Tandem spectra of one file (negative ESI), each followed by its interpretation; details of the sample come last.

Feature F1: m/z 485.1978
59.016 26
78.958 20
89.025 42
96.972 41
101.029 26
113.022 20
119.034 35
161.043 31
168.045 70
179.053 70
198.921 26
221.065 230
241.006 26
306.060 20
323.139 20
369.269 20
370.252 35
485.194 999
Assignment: Fragments with one fitting formula: 89.025 C3H5O3-. No formula scored well. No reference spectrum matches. RT = 8.5 min

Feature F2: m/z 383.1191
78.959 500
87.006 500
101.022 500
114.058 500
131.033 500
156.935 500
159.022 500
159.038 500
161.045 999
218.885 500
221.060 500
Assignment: Best ion formula, uncertain: C14H23O12-. Some main peaks are unassigned, so the spectrum may be mixed. RT = 8.5 min

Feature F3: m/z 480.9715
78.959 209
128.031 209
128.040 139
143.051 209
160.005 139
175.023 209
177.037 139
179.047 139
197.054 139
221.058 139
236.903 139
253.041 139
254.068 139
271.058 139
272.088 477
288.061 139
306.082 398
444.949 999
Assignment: Mass differences fit 2 H2O to 444.949. No formula scored well. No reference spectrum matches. The spectrum may be mixed. RT = 8.5 min

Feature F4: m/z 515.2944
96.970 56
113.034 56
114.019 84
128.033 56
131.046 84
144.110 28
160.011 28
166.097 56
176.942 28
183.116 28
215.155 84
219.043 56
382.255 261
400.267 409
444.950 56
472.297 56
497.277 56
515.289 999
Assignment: Fragments with one fitting formula: 114.019 C4H4NO3-, 113.034 C4H5N2O2-. No formula scored well. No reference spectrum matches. The spectrum may be mixed. RT = 8.6 min

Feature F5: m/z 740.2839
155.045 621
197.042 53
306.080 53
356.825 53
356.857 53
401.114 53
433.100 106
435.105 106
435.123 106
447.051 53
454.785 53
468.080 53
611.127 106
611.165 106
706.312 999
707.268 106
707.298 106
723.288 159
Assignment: Best ion formula, uncertain: C28H46N5O18-. RT = 8.6 min

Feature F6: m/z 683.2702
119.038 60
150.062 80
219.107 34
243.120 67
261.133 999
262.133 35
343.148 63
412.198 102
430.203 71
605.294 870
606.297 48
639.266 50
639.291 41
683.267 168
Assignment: Candidate ion formulas, none certain: C43H40FN2O3S- (score 0.24, explains 94%). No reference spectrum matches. RT = 8.8 min

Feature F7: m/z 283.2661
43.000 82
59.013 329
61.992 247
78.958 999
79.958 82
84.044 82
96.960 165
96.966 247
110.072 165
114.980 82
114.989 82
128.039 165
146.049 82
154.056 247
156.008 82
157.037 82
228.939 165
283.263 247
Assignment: Best ion formula, uncertain: C18H35O2-. This scan alone may not settle the call. Some main peaks are unassigned, so the spectrum may be mixed. The spectrum may be mixed. RT = 9.6 min

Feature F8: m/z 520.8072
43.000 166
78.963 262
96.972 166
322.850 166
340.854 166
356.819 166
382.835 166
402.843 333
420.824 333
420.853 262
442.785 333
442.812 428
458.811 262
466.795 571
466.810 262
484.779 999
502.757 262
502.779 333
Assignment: Likely inorganic or metal-containing ion. Confidence 0.65. RT = 9.7 min

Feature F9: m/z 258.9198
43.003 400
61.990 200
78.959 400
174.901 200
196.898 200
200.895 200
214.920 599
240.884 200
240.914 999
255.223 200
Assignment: Likely inorganic or metal-containing ion. Confidence 0.65. RT = 9.7 min

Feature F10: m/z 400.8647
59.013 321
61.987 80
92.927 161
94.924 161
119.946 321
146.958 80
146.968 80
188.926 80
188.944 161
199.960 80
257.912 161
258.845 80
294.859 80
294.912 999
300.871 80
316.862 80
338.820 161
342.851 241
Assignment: Likely inorganic or metal-containing ion. Confidence 0.65. The spectrum may be mixed. RT = 10.2 min

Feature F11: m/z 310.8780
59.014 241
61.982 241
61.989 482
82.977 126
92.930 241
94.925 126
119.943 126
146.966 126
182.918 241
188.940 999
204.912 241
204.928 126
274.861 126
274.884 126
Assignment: Likely inorganic or metal-containing ion. Confidence 0.80. The spectrum may be mixed. RT = 10.2 min

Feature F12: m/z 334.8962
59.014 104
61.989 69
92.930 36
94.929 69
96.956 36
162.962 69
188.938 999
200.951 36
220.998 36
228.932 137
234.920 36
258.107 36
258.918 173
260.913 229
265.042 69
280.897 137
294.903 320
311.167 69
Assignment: Likely inorganic or metal-containing ion. Confidence 0.80. RT = 10.2 min

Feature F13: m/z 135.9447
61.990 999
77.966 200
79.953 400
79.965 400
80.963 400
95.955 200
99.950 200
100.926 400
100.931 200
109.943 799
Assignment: Likely inorganic or metal-containing ion. Confidence 0.65. The spectrum may be mixed. RT = 10.2 min

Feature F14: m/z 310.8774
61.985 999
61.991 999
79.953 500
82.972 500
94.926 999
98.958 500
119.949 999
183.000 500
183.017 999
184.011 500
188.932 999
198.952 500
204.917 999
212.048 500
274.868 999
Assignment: Likely inorganic or metal-containing ion. Confidence 0.65. The spectrum may be mixed. RT = 10.3 min

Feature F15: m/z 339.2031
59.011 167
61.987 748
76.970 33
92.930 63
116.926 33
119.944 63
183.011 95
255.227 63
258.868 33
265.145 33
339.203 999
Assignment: Candidate ion formulas, none certain: C16H27N4O4- (score 0.16, explains 48%). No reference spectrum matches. The spectrum may be mixed. RT = 10.3 min

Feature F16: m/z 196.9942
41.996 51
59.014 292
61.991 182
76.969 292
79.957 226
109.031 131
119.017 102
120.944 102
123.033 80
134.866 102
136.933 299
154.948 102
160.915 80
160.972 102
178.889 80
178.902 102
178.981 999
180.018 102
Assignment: Mass differences fit C3H6 to 154.948. No formula scored well. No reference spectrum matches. RT = 10.4 min

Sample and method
Species: Homo sapiens
Acquired on: ABI Sciex 6600 TripleTOF
This injection: genotype: circLARP2 knockout; material: Cultured cells; strain: PLC/PRF/5 (PLC) hepatocellular carcinoma cell line; chromatography: HILIC; ACQUITY UPLC BEH Amide (100 x 2.1mm,1.7um)
Title: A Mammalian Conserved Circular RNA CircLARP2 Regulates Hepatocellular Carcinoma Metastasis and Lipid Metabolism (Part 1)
